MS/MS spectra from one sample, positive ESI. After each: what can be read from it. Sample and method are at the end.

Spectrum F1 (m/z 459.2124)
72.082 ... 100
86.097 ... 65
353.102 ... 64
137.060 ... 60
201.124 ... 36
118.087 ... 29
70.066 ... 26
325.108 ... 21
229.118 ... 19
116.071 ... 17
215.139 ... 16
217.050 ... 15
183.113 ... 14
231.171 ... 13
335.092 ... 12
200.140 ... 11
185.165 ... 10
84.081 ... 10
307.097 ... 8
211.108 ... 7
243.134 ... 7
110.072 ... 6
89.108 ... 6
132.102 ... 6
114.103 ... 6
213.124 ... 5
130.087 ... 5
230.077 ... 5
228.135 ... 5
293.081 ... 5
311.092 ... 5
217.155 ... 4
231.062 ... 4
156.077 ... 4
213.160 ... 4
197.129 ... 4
Low-mass fragments fit 118.087 C5H12NO2+, 116.071 C5H10NO2+, 89.108 C4H13N2+, 86.097 C5H12N+, 84.081 C5H10N+, 72.082 C4H10N+, 70.066 C4H8N+. Often a marker: 86.097 (leucine or isoleucine immonium), 70.066 (proline immonium); isomers are possible. Elutes at 555 s.

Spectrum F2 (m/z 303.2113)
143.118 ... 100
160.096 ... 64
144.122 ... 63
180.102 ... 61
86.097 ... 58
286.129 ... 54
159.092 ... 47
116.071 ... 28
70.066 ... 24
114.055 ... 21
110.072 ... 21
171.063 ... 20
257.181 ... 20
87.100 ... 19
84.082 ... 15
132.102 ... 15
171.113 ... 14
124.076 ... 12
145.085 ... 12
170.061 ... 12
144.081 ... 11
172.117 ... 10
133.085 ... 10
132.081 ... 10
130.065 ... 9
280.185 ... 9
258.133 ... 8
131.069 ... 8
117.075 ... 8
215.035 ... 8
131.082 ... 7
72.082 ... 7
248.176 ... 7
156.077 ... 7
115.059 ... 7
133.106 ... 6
Likely formula C14H27N3O4 ([M+H]+, ion C14H28N3O4+). What was isolated is the M+1 isotope of that ion. Confidence 0.75. Elutes at 557 s.

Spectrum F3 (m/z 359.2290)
86.097 ... 100 "C5H12N+"
116.071 ... 84 "C5H10NO2+"
70.066 ... 75 "C4H8N+"
213.124 ... 55 "C10H17N2O3+"
143.118 ... 50 "C7H15N2O+"
200.141 ... 43 "C9H18N3O2+"
217.134 ... 37 "C13H17N2O+"
120.081 ... 25 "C8H10N+"
189.124 ... 24 "C8H17N2O3+"
84.081 ... 18 "C5H10N+"
171.113 ... 17 "C8H15N2O2+"
245.129 ... 16 "C14H17N2O2+"
342.145 ... 16
216.114 ... 15
191.071 ... 14 "C11H11O3+"
210.085 ... 13
132.102 ... 13 "C6H14NO2+"
89.060 ... 13 "C4H9O2+"
183.113 ... 13 "C9H15N2O2+"
296.140 ... 12
87.100 ... 11
209.081 ... 10
177.066 ... 10 "C9H9N2O2+"
132.081 ... 9 "C9H10N+"
133.086 ... 9 "C6H13O3+"
72.082 ... 9 "C4H10N+"
341.212 ... 9
187.087 ... 9 "C11H11N2O+"
130.087 ... 8 "C6H12NO2+"
155.118 ... 8 "C8H15N2O+"
117.074 ... 8
244.109 ... 8
143.081 ... 8 "C6H11N2O2+"
194.093 ... 7 "C9H12N3O2+"
228.135 ... 7 "C10H18N3O3+"
201.124 ... 7 "C9H17N2O3+"
[M+H]+ of C16H30N4O5; a weak lead is Asn-Leu-Ile, CCC(C)C(NC(=O)C(CC(C)C)NC(=O)C(N)CC(N)=O)C(=O)O or something close to it. Class: Polypeptides. Confidence 0.51. Elutes at 558 s.

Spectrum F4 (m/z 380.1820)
187.144 ... 100 "C9H19N2O2+"
235.108 ... 81 "C12H15N2O3+"
120.081 ... 48 "C8H10N+"
86.097 ... 24 "C5H12N+"
72.082 ... 18 "C4H10N+"
175.087 ... 16 "C10H11N2O+"
101.071 ... 13 "C4H9N2O+"
84.081 ... 13 "C5H10N+"
70.066 ... 11 "C4H8N+"
110.072 ... 9 "C5H8N3+"
217.098 ... 9 "C12H13N2O2+"
116.071 ... 8 "C5H10NO2+"
156.077 ... 7 "C6H10N3O2+"
233.068 ... 7
74.061 ... 6 "C3H8NO+"
130.065 ... 6 "C9H8N+"
234.125 ... 5 "C12H16N3O2+"
190.086 ... 5 "C11H12NO2+"
143.118 ... 5 "C7H15N2O+"
334.177 ... 5 "C17H24N3O4+"
221.129 ... 5 "C12H17N2O2+"
142.123 ... 5 "C8H16NO+"
166.086 ... 5 "C9H12NO2+"
215.140 ... 4 "C10H19N2O3+"
130.087 ... 4 "C6H12NO2+"
84.045 ... 4
118.087 ... 4
114.067 ... 4
88.040 ... 4
238.071 ... 4
171.149 ... 4
172.076 ... 4
334.087 ... 3
380.178 ... 3
56.050 ... 3
265.155 ... 3
[M+H]+ of C18H25N3O6; a weak lead is Asp-Phe-Val, CC(C)C(NC(=O)C(Cc1ccccc1)NC(=O)C(N)CC(=O)O)C(=O)O or something close to it. Confidence 0.52. Elutes at 556 s.
Chance of each structure for C18H25N3O6 [M+H]+: Asp-Phe-Val, CC(C)C(NC(=O)C(Cc1ccccc1)NC(=O)C(N)CC(=O)O)C(=O)O: 0.40; other: 0.60

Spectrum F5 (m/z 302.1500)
159.092 ... 100 "C10H11N2+"
143.118 ... 75 "C7H15N2O+"
285.124 ... 58 "C16H17N2O3+"
86.097 ... 34 "C5H12N+"
170.060 ... 29 "C11H8NO+"
116.071 ... 25 "C5H10NO2+"
114.055 ... 22 "C5H8NO2+"
144.081 ... 19 "C10H10N+"
70.066 ... 19 "C4H8N+"
132.081 ... 17 "C9H10N+"
130.065 ... 13 "C9H8N+"
171.113 ... 11 "C8H15N2O2+"
132.102 ... 10 "C6H14NO2+"
171.077 ... 8 "C7H11N2O3+"
257.129 ... 8 "C15H17N2O2+"
172.076 ... 7 "C11H10NO+"
302.150 ... 4 "precursor"
84.081 ... 3
160.095 ... 3
239.118 ... 2
125.071 ... 2
286.129 ... 2
142.123 ... 2
[M+H]+ of C16H19N3O3; probably trp-pro, NC(Cc1c[nH]c2ccccc12)C(=O)N1CCCC1C(=O)O or a near isomer. Confidence 0.80. Elutes at 558 s.
Chance of each structure for C16H19N3O3 [M+H]+: trp-pro, NC(Cc1c[nH]c2ccccc12)C(=O)N1CCCC1C(=O)O: 0.80; other: 0.20

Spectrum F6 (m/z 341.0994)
313.105 ... 100 "C14H13N6O3+"
295.094 ... 58 "C14H11N6O2+"
176.057 ... 26 "C7H6N5O+"
341.100 ... 13 "precursor"
86.097 ... 12
84.081 ... 12
70.066 ... 10
269.115 ... 6 "C13H13N6O+"
116.071 ... 6
107.994 ... 6
120.045 ... 6 "C7H6NO+"
267.099 ... 6 "C13H11N6O+"
72.082 ... 5
110.072 ... 5 "C5H8N3+"
130.087 ... 5
295.163 ... 4
209.080 ... 3
156.077 ... 3
114.066 ... 3
120.081 ... 3
323.161 ... 3
251.129 ... 3
129.102 ... 3
198.088 ... 3
314.109 ... 2
183.150 ... 2
Likely formula C15H12N6O4 ([M+H]+, ion C15H13N6O4+). Class: Pteridines and derivatives. Confidence 0.75. Elutes at 555 s.
Chance of each structure for C15H12N6O4 [M+H]+: Nc1nc2ncc(CN(C=O)c3ccc(C(=O)O)cc3)nc2c(=O)[nH]1: 0.44; Nc1nc2ncc(CNc3ccc(C(=O)C(=O)O)cc3)nc2c(=O)[nH]1: 0.12; Nc1nc2ncc(CNc3ccc(C(=O)OC=O)cc3)nc2c(=O)[nH]1 (in silico): 0.03; other: 0.41

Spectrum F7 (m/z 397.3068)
72.082 ... 100 "C4H10N+"
379.169 ... 79
379.296 ... 78 "C22H39N2O3+"
89.108 ... 76 "C4H13N2+"
352.187 ... 68
84.081 ... 48 "C5H10N+"
70.066 ... 44 "C4H8N+"
86.097 ... 34 "C5H12N+"
397.308 ... 30 "precursor"
156.077 ... 28
110.072 ... 27
116.071 ... 26 "C5H10NO2+"
362.269 ... 23 "C22H36NO3+"
361.286 ... 22 "C22H37N2O2+"
217.065 ... 21
130.087 ... 18 "C6H12NO2+"
181.050 ... 15 "C9H9O4+"
120.081 ... 15 "C8H10N+"
344.258 ... 13 "C22H34NO2+"
207.066 ... 12 "C11H11O4+"
380.178 ... 12
209.081 ... 11 "C11H13O4+"
147.113 ... 10 "C6H15N2O2+"
114.067 ... 10
142.123 ... 10 "C8H16NO+"
334.177 ... 10
308.224 ... 9 "C18H30NO3+"
227.180 ... 9
241.065 ... 9
132.102 ... 7 "C6H14NO2+"
213.124 ... 7 "C10H17N2O3+"
234.148 ... 7
84.045 ... 7 "C4H6NO+"
129.103 ... 6 "C6H13N2O+"
351.099 ... 6
130.065 ... 6 "C9H8N+"
Likely formula C22H40N2O4 ([M+H]+, ion C22H41N2O4+). Confidence 0.81. Elutes at 556 s.

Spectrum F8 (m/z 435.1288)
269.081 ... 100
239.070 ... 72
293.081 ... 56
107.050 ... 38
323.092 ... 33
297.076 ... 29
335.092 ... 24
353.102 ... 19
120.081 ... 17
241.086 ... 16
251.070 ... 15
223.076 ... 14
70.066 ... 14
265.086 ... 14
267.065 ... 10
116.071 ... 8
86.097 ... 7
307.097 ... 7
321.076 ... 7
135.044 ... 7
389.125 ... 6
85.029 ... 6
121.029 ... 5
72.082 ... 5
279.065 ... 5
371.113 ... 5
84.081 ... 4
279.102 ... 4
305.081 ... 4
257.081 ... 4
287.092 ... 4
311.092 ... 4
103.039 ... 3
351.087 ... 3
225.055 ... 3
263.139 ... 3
Low-mass fragments fit 120.081 C8H10N+, 116.071 C5H10NO2+, 86.097 C5H12N+, 85.029 C4H5O2+, 72.082 C4H10N+, 70.066 C4H8N+. Often a marker: 120.081 (phenylalanine immonium); isomers are possible. Elutes at 557 s.

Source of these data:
Organism or sample type: Mus musculus
Acquired on: Q-Exactive
Study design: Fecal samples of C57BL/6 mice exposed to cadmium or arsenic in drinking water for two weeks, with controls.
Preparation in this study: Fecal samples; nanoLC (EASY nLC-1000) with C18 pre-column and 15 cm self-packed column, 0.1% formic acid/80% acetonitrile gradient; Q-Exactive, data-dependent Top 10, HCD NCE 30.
Medium: drinking water
Time: 2 weeks exposure
Strain: C57BL/6
Method: nanoLC Q-Exactive positive DDA
Material: feces
Data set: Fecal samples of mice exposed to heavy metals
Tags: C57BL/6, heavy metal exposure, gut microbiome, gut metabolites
